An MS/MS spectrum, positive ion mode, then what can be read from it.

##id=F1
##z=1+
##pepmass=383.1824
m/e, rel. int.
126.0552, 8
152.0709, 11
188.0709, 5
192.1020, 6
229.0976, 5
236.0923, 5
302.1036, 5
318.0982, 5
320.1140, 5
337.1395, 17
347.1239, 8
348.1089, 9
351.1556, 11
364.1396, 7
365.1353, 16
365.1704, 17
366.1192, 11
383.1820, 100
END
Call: Tentative composition C19H23N6O3+. Eluted at 106 s.
Peaks: 383.1820 precursor; 351.1556 C18H19N6O2+; 320.1140 C17H14N5O2+; 302.1036 C17H12N5O+; 236.0923 C13H10N5+; 229.0976 C13H13N2O2+; 192.1020 C11H14NO2+; 188.0709 C11H10NO2+; 152.0709 C8H10NO2+

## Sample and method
Sample origin: Herbiconiux sp. YR403
MS platform: Q Exactive
Material: culture supernatant
Method: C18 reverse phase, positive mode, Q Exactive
Extract: methanol-water (1:1)
Medium: R2A
Strain: Herbiconiux sp. YR403
Title: Populus trees 153 microbial isolates
